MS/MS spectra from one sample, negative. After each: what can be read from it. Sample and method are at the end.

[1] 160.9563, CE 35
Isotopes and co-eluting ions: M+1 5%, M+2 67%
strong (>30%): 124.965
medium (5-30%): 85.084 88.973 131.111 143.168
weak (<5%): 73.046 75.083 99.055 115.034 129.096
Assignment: Tentative composition C6H3Cl2O-. May be an in-source fragment. Much of the strong signal is not assigned to this ion. Retention time: 40.5 min.

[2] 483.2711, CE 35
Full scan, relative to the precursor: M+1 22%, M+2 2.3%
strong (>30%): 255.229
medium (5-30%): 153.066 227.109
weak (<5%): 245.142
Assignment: Tentatively the lipid LPG 16:0 (C22H45O9P, [M-H]-). Much of the strong signal is not assigned to this ion. Retention time: 40.6 min.

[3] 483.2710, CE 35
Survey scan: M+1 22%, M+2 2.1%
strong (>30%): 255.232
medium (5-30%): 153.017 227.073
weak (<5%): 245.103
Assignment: Tentatively the lipid LPG 16:0 (C22H45O9P, [M-H]-). This scan alone may not settle the call. Confidence 0.65. Retention time: 40.7 min.
Assigned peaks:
- m/z 227.073 C14H11O3-
- m/z 255.232 C16H31O2-

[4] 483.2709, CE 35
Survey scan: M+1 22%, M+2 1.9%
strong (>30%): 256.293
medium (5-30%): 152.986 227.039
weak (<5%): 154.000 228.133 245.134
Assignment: Tentative composition C22H44O9P-. This scan alone may not settle the call. Much of the strong signal is not assigned to this ion. Retention time: 40.7 min.

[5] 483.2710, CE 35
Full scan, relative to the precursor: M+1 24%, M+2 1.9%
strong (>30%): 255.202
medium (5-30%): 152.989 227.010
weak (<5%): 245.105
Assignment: Tentative composition C22H44O9P-. This scan alone may not settle the call. Much of the strong signal is not assigned to this ion. Retention time: 40.7 min.

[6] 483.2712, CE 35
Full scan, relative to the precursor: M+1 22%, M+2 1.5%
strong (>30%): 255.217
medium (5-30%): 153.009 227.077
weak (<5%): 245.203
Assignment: Tentative composition C22H44O9P-. This scan alone may not settle the call. Much of the strong signal is not assigned to this ion. Retention time: 40.6 min.

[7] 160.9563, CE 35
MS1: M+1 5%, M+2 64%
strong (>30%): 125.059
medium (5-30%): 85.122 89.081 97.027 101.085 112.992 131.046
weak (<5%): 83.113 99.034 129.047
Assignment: Tentative composition C6H3Cl2O-. May be an in-source fragment. Much of the strong signal is not assigned to this ion. Retention time: 40.5 min.

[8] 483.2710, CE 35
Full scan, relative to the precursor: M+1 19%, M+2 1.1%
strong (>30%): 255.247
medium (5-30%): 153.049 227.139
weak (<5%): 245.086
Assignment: Tentative composition C22H44O9P-. This scan alone may not settle the call. Much of the strong signal is not assigned to this ion. Retention time: 40.5 min.

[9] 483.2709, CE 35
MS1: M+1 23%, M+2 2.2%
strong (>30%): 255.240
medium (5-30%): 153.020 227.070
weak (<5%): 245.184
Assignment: Tentative composition C22H44O9P-. This scan alone may not settle the call. Much of the strong signal is not assigned to this ion. Retention time: 40.6 min.

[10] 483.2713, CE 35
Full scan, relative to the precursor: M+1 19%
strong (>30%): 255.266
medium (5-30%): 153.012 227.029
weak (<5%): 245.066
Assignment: Tentative composition C22H44O9P-. This scan alone may not settle the call. Much of the strong signal is not assigned to this ion. Retention time: 40.5 min.

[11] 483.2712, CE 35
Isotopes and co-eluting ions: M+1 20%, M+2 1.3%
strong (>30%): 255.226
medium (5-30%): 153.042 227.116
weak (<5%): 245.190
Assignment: Tentatively the lipid LPG 16:0 (C22H45O9P, [M-H]-). This scan alone may not settle the call. Confidence 0.65. Retention time: 40.6 min.

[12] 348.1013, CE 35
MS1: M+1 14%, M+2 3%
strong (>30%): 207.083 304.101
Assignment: [M-H]- of C16H19N3O4S; a weak lead is Ampicillin, CC1(C)SC2C(NC(=O)C(N)c3ccccc3)C(=O)N2C1C(=O)O or something close to it. This scan alone may not settle the call. Confidence 0.68. Retention time: 40.7 min.
Candidates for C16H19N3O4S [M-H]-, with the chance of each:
- Ampicillin, CC1(C)SC2C(NC(=O)C(N)c3ccccc3)C(=O)N2C1C(=O)O 0.68
- Penicillin T, CC1(C)SC2C(NC(=O)Cc3ccc(N)cc3)C(=O)N2C1C(=O)O 0.03
- something else 0.29

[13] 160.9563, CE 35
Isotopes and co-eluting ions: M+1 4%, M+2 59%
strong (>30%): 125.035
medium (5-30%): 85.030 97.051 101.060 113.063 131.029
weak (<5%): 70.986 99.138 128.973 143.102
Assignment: Tentative composition C6H3Cl2O-. May be an in-source fragment. Much of the strong signal is not assigned to this ion. Retention time: 40.5 min.

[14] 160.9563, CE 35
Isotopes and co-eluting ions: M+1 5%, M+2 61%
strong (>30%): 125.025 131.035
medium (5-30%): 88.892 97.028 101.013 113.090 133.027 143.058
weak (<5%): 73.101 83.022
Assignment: Tentative composition C6H3Cl2O-. This scan alone may not settle the call. Much of the strong signal is not assigned to this ion. Retention time: 40.7 min.

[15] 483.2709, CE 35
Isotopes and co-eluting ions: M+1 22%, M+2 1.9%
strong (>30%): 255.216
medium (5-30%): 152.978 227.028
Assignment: Tentative composition C22H44O9P-. This scan alone may not settle the call. Much of the strong signal is not assigned to this ion. Retention time: 40.7 min.

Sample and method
Listed for the study as a whole: Jatropha curcas, blank sample
MS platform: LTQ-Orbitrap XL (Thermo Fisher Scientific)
Sample metadata: isolate: KDRI2022_SE15_JC0002; dev stage: stage 2; tissue: fruit; organism: Jatropha curcas
Title: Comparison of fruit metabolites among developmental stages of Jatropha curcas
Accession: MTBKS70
